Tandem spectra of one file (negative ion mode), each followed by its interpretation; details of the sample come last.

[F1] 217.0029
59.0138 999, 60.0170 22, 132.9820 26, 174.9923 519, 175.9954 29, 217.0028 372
Neutral losses: C2H2O to 174.9923. By mass alone: 59.0138 C2H3O2-. Formula: undetermined. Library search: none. Elutes at 779 s. CE 30.

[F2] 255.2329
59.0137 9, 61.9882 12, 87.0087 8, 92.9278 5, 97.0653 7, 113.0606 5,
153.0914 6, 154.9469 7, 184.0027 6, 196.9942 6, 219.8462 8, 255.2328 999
Ion formula C16H31O2-; adduct and structure open. Elutes at 779 s. CE 30.

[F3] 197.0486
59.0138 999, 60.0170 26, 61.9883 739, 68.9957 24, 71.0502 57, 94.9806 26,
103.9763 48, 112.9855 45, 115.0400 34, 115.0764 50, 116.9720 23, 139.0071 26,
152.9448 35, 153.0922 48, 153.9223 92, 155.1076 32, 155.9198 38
By mass alone: 115.0764 C6H11O2-, 71.0502 C4H7O-, 59.0138 C2H3O2-. Formula: undetermined. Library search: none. Elutes at 779 s. CE 30.

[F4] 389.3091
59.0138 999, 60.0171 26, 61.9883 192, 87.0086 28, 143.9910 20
By mass alone: 59.0138 C2H3O2-. Candidate ion formulas, none certain: C22H45O3S- (score 0.16, explains 57%). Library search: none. Elutes at 779 s. CE 30.

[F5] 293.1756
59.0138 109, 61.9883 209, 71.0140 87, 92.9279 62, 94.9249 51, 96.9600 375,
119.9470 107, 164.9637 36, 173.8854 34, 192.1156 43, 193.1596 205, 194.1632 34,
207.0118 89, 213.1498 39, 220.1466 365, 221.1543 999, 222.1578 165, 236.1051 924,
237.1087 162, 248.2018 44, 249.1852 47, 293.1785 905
By mass alone: 71.0140 C3H3O2-, 59.0138 C2H3O2-. Formula: undetermined. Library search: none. Elutes at 780 s. CE 30.

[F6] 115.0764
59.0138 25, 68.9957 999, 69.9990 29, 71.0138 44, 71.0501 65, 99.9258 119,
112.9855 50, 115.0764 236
C6H11O2-; most likely C6H12O2 as [M-H]-. No structure assigned. Some main peaks are unassigned, so the spectrum may be mixed. Elutes at 780 s. CE 30.

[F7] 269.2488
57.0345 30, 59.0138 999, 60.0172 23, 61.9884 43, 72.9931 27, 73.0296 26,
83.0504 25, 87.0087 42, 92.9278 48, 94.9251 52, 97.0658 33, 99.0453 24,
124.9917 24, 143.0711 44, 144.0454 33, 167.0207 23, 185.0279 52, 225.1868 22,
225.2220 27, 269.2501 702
C17H33O2-; most likely C17H34O2 as [M-H]-. No structure assigned. The spectrum may be mixed. Elutes at 780 s. CE 30.
Fragment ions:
  m/z 59.0138 C2H3O2-
  m/z 269.2501 C17H33O2- (precursor)
Candidates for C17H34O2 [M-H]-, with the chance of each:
  Isopropyl myristate, CCCCCCCCCCCCCC(=O)OC(C)C: 0.08
  Pentadecyl acetate, CCCCCCCCCCCCCCCOC(C)=O: 0.03
  something else: 0.89

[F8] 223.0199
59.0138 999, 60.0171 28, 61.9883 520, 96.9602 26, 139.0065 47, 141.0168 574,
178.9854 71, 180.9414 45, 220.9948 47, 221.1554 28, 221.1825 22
Likely salt cluster ion: C6H9O6Na2-. Elutes at 780 s. CE 30.

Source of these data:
Species: Homo sapiens
MS platform: Thermo Q Exactive Orbitrap
Treatment: ayahuasca
Material: blood serum
Clinical group: treatment-resistant depression
This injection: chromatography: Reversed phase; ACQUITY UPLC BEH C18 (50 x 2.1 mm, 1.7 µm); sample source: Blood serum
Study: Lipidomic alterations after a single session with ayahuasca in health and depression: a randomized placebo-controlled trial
